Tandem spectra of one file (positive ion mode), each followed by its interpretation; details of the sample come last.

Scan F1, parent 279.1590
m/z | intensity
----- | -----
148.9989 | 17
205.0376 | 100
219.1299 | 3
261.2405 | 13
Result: Ion formula C16H23O4+; adduct and structure open. This scan alone may not settle the call. Some main peaks are unassigned, so the spectrum may be mixed. RT = 4.2 min

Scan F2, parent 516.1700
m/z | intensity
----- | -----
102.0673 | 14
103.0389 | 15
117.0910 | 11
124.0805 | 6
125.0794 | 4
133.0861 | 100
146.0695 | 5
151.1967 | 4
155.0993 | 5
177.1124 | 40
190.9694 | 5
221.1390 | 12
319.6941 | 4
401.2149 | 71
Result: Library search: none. Formula: undetermined. Low-mass fragments fit 133.0861 C6H13O3+, 117.0910 C6H13O2+, 103.0389 C4H7O3+. RT = 3.5 min

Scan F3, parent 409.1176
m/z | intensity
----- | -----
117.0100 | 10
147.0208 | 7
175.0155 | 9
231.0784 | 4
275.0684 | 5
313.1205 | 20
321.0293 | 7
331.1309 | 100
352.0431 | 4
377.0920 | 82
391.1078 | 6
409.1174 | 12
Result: Likely metal adduct ion. (p = 0.80). RT = 4.3 min

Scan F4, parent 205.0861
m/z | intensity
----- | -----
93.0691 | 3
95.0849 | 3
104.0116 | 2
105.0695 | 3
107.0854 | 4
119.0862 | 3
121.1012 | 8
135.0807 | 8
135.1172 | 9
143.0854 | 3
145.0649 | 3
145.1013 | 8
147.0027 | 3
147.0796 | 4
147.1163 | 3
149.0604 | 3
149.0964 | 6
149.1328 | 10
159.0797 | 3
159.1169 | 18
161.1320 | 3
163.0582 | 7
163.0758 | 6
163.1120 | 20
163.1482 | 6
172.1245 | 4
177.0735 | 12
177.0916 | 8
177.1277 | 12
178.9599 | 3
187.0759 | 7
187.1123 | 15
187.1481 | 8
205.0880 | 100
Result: Tentative composition C12H13O3+. RT = 3.6 min

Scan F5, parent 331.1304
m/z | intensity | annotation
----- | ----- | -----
101.0597 | 6 | C5H9O2+
175.0157 | 64 | C6H8O4P+
227.0472 | 6 | C10H12O4P+
231.0785 | 20 | C10H16O4P+
275.0685 | 19 | C11H16O6P+
331.1310 | 100 | precursor
Result: Tentative composition C15H24O6P+. (p = 0.50). RT = 4.5 min.
Possible structures for C15H23O6P [M+H]+ (probability): 0.15 CCCCOP(=O)(OCC1(CO)COC1)Oc1ccccc1 (in silico); 0.85 other

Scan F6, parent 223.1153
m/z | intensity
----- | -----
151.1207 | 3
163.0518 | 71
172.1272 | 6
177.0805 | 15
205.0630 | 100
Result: Ion formula C13H19OS+; adduct and structure open. This scan alone may not settle the call. Some main peaks are unassigned, so the spectrum may be mixed. RT = 3.9 min

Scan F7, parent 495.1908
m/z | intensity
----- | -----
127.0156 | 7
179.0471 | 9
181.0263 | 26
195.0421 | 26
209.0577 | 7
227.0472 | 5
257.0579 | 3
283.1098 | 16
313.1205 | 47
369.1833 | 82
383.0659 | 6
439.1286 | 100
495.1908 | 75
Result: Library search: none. Tentative formulas, best first: C21H37O9P2+, score 0.84. Top candidate: [M+H]+ of C21H36O9P2. If C21H37O9P2+: peaks explained: 439.1286 C17H29O9P2+, 383.0659 C13H21O9P2+, 369.1833 C19H30O5P+, 313.1205 C15H22O5P+, 283.1098 C14H20O4P+, 227.0472 C10H12O4P+, 209.0577 C7H14O5P+, 195.0421 C6H12O5P+, 181.0263 C5H10O5P+, 179.0471 C6H12O4P+, 127.0156 C2H8O4P+. Losses from the precursor: C4H8 to 439.1286. RT = 4.3 min

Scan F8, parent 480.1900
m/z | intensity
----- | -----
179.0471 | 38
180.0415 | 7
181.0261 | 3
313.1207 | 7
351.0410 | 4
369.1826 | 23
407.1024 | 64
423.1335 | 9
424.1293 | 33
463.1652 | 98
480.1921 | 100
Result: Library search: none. Formula: undetermined. RT = 4.3 min

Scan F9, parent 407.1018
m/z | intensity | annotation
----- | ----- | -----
141.0702 | 3 | C11H9+
165.0314 | 6 | C5H10O4P+
177.0314 | 11 | C6H10O4P+
227.0473 | 2 | 
239.0472 | 10 | C11H12O4P+
275.0087 | 2 | 
351.0397 | 74 | C12H17O8P2+
407.1026 | 100 | precursor
Result: Tentative composition C16H25O8P2+. (p = 0.61). RT = 4.4 min.
Possible structures for C16H24O8P2 [M+H]+ (probability): 0.14 COP1(=O)OCC2(CO1)COP(=O)(Oc1ccc(C(C)(C)C)cc1)OC2 (in silico); 0.86 other

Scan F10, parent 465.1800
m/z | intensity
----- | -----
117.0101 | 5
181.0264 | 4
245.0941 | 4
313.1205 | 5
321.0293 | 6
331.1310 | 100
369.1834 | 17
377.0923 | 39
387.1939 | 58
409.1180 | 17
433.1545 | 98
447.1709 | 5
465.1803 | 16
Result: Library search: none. Tentative formulas, best first: C20H35O8P2+, score 0.81. Top candidate: [M+H]+ of C20H34O8P2. If C20H35O8P2+: peaks explained: 447.1709 C20H33O7P2+, 433.1545 C19H31O7P2+, 409.1180 C16H27O8P2+, 377.0923 C15H23O7P2+, 369.1834 C19H30O5P+, 321.0293 C11H15O7P2+, 313.1205 C15H22O5P+, 181.0264 C5H10O5P+. Losses from the precursor: CH4O to 433.1545, C4H8 to 409.1180. RT = 4.5 min

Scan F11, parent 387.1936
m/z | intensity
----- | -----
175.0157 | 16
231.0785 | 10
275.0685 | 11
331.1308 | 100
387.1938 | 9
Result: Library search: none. Tentative formulas, best first: C19H32O6P+, score 0.39. Losses from the precursor: C4H8 to 331.1308. RT = 3.9 min

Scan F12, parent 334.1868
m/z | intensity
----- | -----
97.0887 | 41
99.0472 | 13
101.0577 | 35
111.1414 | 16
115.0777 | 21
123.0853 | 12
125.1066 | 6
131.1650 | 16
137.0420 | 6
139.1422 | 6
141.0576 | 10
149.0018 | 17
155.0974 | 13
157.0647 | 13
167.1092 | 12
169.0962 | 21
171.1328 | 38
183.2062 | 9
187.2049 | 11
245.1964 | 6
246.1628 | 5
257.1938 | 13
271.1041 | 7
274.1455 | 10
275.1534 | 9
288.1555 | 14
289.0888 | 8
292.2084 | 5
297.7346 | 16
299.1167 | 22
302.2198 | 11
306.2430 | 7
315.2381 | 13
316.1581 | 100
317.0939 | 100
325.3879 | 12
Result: Ion formula C15H28NO7+; adduct and structure open. This scan alone may not settle the call. Some main peaks are unassigned, so the spectrum may be mixed. RT = 3.4 min

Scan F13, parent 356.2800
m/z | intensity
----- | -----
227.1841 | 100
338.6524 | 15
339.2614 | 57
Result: Ion formula C20H38NO4+; adduct and structure open. This scan alone may not settle the call. Some main peaks are unassigned, so the spectrum may be mixed. RT = 3.7 min

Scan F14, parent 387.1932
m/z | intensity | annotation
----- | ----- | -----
175.0156 | 16 | 
231.0784 | 9 | 
275.0683 | 11 | 
331.1307 | 100 | C18H15N6O+
387.1937 | 9 | precursor
Result: Tentative composition C22H23N6O+. Another ion of the same compound would help confirm this. (p = 0.52). RT = 4.5 min

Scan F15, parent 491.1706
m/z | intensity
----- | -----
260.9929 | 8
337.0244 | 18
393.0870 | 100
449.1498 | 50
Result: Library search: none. Formula: undetermined. RT = 4.0 min

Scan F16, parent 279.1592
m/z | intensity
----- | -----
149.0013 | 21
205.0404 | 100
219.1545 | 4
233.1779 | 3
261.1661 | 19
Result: Ion formula C16H23O4+; adduct and structure open. This scan alone may not settle the call. Some main peaks are unassigned, so the spectrum may be mixed. RT = 3.5 min

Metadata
Organism or sample type: Homo sapiens
Instrument: LTQ Velos ETD
Method: LC-MS/MS lipidomics, positive mode
Material: cerebrospinal fluid
Clinical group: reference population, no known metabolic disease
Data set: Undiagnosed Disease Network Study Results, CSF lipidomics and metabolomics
